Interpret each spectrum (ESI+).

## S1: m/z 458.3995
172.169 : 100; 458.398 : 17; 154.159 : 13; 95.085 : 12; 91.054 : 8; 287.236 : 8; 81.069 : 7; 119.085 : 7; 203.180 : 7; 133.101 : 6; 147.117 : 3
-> Ranked ion formulas (unconfirmed): C30H52NO2+ (score 0.52, explains 92%). Top candidate: [M+H]+ of C30H51NO2. Under C30H52NO2+: fragments: 287.236 C20H31O+, 203.180 C15H23+, 172.169 C10H22NO+, 154.159 C10H20N+, 133.101 C10H13+, 119.085 C9H11+, 95.085 C7H11+, 91.054 C7H7+, 81.069 C6H9+. Elutes at 18.9 min.

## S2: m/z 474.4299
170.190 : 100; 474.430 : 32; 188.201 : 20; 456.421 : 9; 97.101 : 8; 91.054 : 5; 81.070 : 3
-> Ranked ion formulas (unconfirmed): C31H56NO2+ (score 0.86, explains 69%). Top candidate: [M+H]+ of C31H55NO2. Under C31H56NO2+: assigned ions: 188.201 C11H26NO+, 170.190 C11H24N+, 97.101 C7H13+, 91.054 C7H7+. Elutes at 18.9 min.

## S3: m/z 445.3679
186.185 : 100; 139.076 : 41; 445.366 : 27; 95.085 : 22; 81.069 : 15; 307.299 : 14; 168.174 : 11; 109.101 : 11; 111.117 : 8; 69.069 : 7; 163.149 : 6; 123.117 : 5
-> Tentative composition C29H49O3+. A better scan would help confirm this. Elutes at 19.6 min.

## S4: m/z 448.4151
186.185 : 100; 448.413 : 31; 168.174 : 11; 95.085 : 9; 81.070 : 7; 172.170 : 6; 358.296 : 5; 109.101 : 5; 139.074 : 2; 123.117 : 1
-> Ranked ion formulas (unconfirmed): C29H54NO2+ (score 0.57, explains 88%). Top candidate: [M+H]+ of C29H53NO2. Under C29H54NO2+: assigned ions: 186.185 C11H24NO+, 172.170 C10H22NO+, 168.174 C11H22N+, 109.101 C8H13+, 95.085 C7H11+, 81.070 C6H9+. Elutes at 19.6 min.

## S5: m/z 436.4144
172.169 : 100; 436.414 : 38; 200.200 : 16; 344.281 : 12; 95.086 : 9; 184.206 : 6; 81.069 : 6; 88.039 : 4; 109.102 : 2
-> Ranked ion formulas (unconfirmed): C28H54NO2+ (score 0.86, explains 83%). Under C28H54NO2+: assigned ions: 200.200 C12H26NO+, 184.206 C12H26N+, 172.169 C10H22NO+, 95.086 C7H11+, 81.069 C6H9+. Elutes at 19.8 min.

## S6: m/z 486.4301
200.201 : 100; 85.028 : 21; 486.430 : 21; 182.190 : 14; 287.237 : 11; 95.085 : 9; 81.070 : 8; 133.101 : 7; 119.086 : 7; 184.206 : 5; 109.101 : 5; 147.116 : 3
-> Ranked ion formulas (unconfirmed): C32H56NO2+ (score 0.79, explains 78%). Top candidate: [M+H]+ of C32H55NO2. Under C32H56NO2+: fragments: 287.237 C20H31O+, 200.201 C12H26NO+, 184.206 C12H26N+, 182.190 C12H24N+, 133.101 C10H13+, 119.086 C9H11+, 109.101 C8H13+, 95.085 C7H11+, 85.028 C4H5O2+, 81.070 C6H9+. Elutes at 19.8 min.

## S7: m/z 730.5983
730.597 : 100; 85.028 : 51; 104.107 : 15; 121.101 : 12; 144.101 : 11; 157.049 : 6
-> Small ions: 144.101 C7H14NO2+, 121.101 C9H13+, 104.107 C5H14NO+, 85.028 C4H5O2+. Possible markers: 104.107 (choline). Ranked ion formulas (unconfirmed): C45H80NO6+ (score 0.29, explains 100%). Elutes at 22.6 min.

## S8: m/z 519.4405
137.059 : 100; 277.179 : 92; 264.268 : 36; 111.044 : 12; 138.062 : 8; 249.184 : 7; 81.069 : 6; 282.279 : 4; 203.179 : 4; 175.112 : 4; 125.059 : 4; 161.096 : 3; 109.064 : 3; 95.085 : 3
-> Small ions: 111.044 C6H7O2+, 81.069 C6H9+. Elutes at 22.6 min.

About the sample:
Sample origin: Orbicella faveolata
Instrument: impact II
Preparation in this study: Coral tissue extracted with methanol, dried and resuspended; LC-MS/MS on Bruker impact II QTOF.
Setting: ECA
Treatment: epoxy
Time: Fall
Material: coral tissue extract
Health: healthy (SCTLD absent)
Dataset: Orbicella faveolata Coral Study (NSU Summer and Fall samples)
